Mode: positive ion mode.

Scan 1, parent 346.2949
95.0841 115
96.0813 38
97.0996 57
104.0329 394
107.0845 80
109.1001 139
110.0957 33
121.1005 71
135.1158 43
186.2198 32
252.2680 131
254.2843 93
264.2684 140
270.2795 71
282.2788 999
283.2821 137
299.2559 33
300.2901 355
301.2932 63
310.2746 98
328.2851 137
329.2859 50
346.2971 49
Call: Ion formula probably C19H40NO4+. This scan alone may not settle the call. Estimated probability 0.66. RT = 9.7 min.
Peak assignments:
95.0841 C7H11+
97.0996 C7H13+
104.0329 C3H6NO3+
107.0845 C8H11+
109.1001 C8H13+
121.1005 C9H13+
135.1158 C10H15+
252.2680 C17H34N+
254.2843 C17H36N+
264.2684 C18H34N+
270.2795 C17H36NO+
282.2788 C18H36NO+
300.2901 C18H38NO2+
310.2746 C19H36NO2+
328.2851 C19H38NO3+

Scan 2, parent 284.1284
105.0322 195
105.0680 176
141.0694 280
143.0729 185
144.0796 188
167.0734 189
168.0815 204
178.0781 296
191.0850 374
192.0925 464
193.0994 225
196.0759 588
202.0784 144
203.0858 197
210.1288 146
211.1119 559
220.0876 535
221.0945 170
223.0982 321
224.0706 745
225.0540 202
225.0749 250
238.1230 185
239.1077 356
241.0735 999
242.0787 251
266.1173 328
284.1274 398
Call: Reads as calcium adduct ion (CaC11H25O4Na+). Estimated probability 0.68. RT = 10.1 min

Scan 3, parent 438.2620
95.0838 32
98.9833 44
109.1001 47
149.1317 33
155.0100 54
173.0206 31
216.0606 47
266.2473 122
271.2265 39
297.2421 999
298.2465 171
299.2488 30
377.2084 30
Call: Ion C20H41NO7P+, likely [M+H]+ of C20H40NO7P; structure open. Likely class: Glycerophospholipids. Estimated probability 0.98. RT = 9.3 min.
Peak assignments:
98.9833 H4O4P+
109.1001 C8H13+
216.0606 C5H15NO6P+
266.2473 C17H32NO+
297.2421 C18H33O3+

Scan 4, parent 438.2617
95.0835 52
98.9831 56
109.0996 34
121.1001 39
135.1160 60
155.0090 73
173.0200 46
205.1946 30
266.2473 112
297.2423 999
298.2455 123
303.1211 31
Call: Ion C20H41NO7P+, likely [M+H]+ of C20H40NO7P; structure open. Estimated probability 0.96. RT = 9.3 min.
Peak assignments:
95.0835 C7H11+
98.9831 H4O4P+
135.1160 C10H15+
155.0090 C3H8O5P+
266.2473 C17H32NO+
297.2423 C18H33O3+

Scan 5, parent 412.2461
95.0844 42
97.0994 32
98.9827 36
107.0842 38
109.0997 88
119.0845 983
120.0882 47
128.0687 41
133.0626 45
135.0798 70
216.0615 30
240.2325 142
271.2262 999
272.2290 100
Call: A weak lead: LPE 13:0, C18H38NO7P, [M+H]+. Estimated probability 0.88. RT = 8.9 min.
Peak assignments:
95.0844 C7H11+
109.0997 C8H13+
119.0845 C9H11+
128.0687 C6H10NO2+
133.0626 C9H9O+
135.0798 C9H11O+
240.2325 C15H30NO+
271.2262 C16H31O3+

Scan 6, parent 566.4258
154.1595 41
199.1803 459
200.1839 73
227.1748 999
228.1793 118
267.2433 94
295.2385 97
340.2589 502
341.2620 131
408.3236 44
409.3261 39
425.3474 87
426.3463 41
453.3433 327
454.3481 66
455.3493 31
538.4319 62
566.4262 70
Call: Tentatively Viscumamide, CCC(C)C1NC(=O)C(CC(C)C)NC(=O)C(C(C)CC)NC(=O)C(CC(C)C)NC(=O)C(CC(C)C)NC1=O or a related isomer (C30H55N5O5, [M+H]+). Estimated probability 0.51. RT = 10.6 min.
Ranked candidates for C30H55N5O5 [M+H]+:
CC(C)CC1NC(=O)C(CC(C)C)NC(=O)C(CC(C)C)NC(=O)C(CC(C)C)NC(=O)C(CC(C)C)NC1=O 19%
Viscumamide, CCC(C)C1NC(=O)C(CC(C)C)NC(=O)C(C(C)CC)NC(=O)C(CC(C)C)NC(=O)C(CC(C)C)NC1=O 13%
Clavatustide C, CCC(C)C1NC(=O)C(CC(C)C)NC(=O)C(CC(C)C)NC(=O)C(CC(C)C)NC(=O)C(C(C)CC)NC1=O 7%
Cyclo-(L-Ile-Leu-Leu-Leu-Leu), CCC(C)C1NC(=O)C(CC(C)C)NC(=O)C(CC(C)C)NC(=O)C(CC(C)C)NC(=O)C(CC(C)C)NC1=O 7%
none of these 54%
Peak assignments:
154.1595 C10H20N+
199.1803 C11H23N2O+
227.1748 C12H23N2O2+
267.2433 C16H31N2O+
340.2589 C18H34N3O3+
408.3236 C28H42NO+
426.3463 C27H44N3O+
538.4319 C29H56N5O4+
566.4262 C30H56N5O5+ (precursor)

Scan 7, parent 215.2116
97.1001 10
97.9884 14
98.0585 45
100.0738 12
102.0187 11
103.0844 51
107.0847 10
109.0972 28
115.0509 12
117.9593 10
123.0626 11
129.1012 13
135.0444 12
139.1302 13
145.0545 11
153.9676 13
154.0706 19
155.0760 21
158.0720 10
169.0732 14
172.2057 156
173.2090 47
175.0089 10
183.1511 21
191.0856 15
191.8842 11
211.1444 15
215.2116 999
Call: Precursor loses HNCO to 172.2057. Fragments with one fitting formula: 172.2057 C11H26N+, 103.0844 C4H11N2O+, 97.1001 C7H13+. Formula candidates: C12H27N2O+ (35% of fragment height). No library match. RT = 9.4 min

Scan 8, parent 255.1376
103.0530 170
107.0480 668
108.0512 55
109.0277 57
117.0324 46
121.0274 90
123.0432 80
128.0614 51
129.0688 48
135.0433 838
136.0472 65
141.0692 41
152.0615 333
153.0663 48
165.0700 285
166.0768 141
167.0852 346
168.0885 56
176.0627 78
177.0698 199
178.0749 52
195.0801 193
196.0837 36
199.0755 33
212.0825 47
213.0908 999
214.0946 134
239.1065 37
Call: Reads as calcium adduct ion (CaC14H24Na+). Estimated probability 0.52. RT = 8.9 min

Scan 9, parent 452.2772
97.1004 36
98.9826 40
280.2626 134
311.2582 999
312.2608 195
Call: A weak lead: LPE 16:1, C21H42NO7P, [M+H]+. Estimated probability 0.56. RT = 9.9 min.
Peak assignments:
280.2626 C18H34NO+
311.2582 C19H35O3+

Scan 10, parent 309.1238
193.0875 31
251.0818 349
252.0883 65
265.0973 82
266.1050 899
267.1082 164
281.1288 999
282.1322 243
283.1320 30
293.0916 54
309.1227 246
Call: Precursor loses CO to 281.1288. Formula candidates: C18H17N2O3+ (79% of fragment height). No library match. RT = 10.0 min

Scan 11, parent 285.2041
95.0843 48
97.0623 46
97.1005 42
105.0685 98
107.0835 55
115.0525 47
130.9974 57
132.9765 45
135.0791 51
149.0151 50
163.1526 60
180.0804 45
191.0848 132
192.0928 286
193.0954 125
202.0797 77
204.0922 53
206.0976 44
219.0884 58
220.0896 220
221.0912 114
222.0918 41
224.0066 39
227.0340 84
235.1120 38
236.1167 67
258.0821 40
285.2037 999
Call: Fragments with one fitting formula: 163.1526 C6H19N4O+, 97.1005 C7H13+. No confident formula. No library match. RT = 9.0 min

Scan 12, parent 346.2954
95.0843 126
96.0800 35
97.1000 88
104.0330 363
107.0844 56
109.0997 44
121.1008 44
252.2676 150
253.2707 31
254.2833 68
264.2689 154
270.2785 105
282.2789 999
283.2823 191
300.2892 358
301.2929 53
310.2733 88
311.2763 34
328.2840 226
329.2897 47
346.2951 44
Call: Precursor loses H2O to 328.2840, CH2O2 to 300.2892, CH2O2 + H2O to 282.2789. Formula candidates: C19H40NO4+ (97% of fragment height). The first would be C19H39NO4 as [M+H]+. Under C19H40NO4+: fragments: 328.2840 C19H38NO3+, 310.2733 C19H36NO2+, 300.2892 C18H38NO2+, 282.2789 C18H36NO+, 270.2785 C17H36NO+, 264.2689 C18H34N+, 254.2833 C17H36N+, 252.2676 C17H34N+, 121.1008 C9H13+, 109.0997 C8H13+, 107.0844 C8H11+, 104.0330 C3H6NO3+, 97.1000 C7H13+, 95.0843 C7H11+. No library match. RT = 9.9 min

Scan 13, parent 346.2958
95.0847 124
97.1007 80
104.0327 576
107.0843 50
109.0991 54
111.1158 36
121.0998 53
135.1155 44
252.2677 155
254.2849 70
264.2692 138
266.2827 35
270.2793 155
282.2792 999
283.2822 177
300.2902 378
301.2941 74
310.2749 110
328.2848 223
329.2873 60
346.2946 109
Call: Ion formula probably C19H40NO4+. This scan alone may not settle the call. Estimated probability 0.67. RT = 9.8 min.
Peak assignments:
95.0847 C7H11+
97.1007 C7H13+
104.0327 C3H6NO3+
107.0843 C8H11+
109.0991 C8H13+
121.0998 C9H13+
135.1155 C10H15+
252.2677 C17H34N+
254.2849 C17H36N+
264.2692 C18H34N+
270.2793 C17H36NO+
282.2792 C18H36NO+
300.2902 C18H38NO2+
310.2749 C19H36NO2+
328.2848 C19H38NO3+
346.2946 C19H40NO4+ (precursor)

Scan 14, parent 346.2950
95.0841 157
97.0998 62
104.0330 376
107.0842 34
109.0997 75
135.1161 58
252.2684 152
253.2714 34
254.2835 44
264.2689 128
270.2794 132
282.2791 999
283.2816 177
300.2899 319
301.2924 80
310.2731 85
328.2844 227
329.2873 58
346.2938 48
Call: Ion formula probably C19H40NO4+. This scan alone may not settle the call. Estimated probability 0.77. RT = 9.9 min.
Peak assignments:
95.0841 C7H11+
97.0998 C7H13+
104.0330 C3H6NO3+
109.0997 C8H13+
135.1161 C10H15+
252.2684 C17H34N+
254.2835 C17H36N+
264.2689 C18H34N+
270.2794 C17H36NO+
282.2791 C18H36NO+
300.2899 C18H38NO2+
310.2731 C19H36NO2+
328.2844 C19H38NO3+
346.2938 C19H40NO4+ (precursor)

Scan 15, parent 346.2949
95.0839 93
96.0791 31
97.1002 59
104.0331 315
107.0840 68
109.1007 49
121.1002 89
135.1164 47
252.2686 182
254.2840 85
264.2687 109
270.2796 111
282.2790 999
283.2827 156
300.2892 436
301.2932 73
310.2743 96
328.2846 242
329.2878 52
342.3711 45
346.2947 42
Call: Ion formula probably C19H40NO4+. This scan alone may not settle the call. Estimated probability 0.82. RT = 9.9 min.
Peak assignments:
95.0839 C7H11+
97.1002 C7H13+
104.0331 C3H6NO3+
107.0840 C8H11+
109.1007 C8H13+
121.1002 C9H13+
135.1164 C10H15+
252.2686 C17H34N+
254.2840 C17H36N+
264.2687 C18H34N+
270.2796 C17H36NO+
282.2790 C18H36NO+
300.2892 C18H38NO2+
310.2743 C19H36NO2+
328.2846 C19H38NO3+
346.2947 C19H40NO4+ (precursor)

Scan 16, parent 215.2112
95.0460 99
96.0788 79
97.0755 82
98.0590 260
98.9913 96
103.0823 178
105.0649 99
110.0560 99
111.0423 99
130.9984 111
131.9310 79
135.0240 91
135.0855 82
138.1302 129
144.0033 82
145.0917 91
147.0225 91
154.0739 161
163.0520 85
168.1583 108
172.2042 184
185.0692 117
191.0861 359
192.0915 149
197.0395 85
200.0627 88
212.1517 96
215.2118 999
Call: Precursor loses HNCO to 172.2042. Fragments with one fitting formula: 172.2042 C11H26N+. No confident formula. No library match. RT = 9.3 min

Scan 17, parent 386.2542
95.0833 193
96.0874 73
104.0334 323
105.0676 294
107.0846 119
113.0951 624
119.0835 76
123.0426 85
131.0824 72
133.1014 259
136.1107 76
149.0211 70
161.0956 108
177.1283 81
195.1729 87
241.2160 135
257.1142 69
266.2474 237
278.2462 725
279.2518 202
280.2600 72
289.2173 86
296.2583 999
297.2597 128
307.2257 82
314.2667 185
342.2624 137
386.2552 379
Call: Ion C20H36NO6+, likely [M+H]+ of C20H35NO6; structure open. Estimated probability 0.78. RT = 9.3 min.
Peak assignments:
95.0833 C7H11+
104.0334 C3H6NO3+
105.0676 C8H9+
107.0846 C8H11+
113.0951 C7H13O+
119.0835 C9H11+
123.0426 C7H7O2+
133.1014 C10H13+
136.1107 C9H14N+
149.0211 C8H5O3+
161.0956 C11H13O+
195.1729 C13H23O+
241.2160 C15H29O2+
266.2474 C17H32NO+
278.2462 C18H32NO+
280.2600 C18H34NO+
296.2583 C18H34NO2+
307.2257 C19H31O3+
314.2667 C18H36NO3+
342.2624 C19H36NO4+

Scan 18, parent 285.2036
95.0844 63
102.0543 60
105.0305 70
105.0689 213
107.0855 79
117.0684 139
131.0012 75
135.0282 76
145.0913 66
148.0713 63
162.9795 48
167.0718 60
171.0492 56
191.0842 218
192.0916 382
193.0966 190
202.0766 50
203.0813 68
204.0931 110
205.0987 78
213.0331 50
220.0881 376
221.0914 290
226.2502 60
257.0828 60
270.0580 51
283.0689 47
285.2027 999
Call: Fragments with one fitting formula: 107.0855 C8H11+. No confident formula. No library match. RT = 9.0 min

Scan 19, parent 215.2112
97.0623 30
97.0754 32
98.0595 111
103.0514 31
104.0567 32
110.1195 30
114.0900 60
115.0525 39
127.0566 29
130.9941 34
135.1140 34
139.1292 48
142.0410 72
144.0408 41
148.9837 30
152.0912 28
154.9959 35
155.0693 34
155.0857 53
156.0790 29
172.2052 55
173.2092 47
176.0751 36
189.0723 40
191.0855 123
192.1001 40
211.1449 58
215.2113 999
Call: Precursor loses HNCO to 172.2052. Fragments with one fitting formula: 172.2052 C11H26N+. No confident formula. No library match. RT = 9.3 min

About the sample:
Source: Photorhabdus or Xenorhabdus
Acquired on: impact
Study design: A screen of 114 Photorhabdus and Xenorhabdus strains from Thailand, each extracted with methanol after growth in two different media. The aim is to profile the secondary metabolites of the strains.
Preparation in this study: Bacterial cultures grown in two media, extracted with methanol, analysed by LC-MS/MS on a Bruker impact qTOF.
Method: Bruker impact qTOF LC-MS/MS
Extract: methanol
Material: bacterial culture extract
Study: PhotoXeno Thai screen
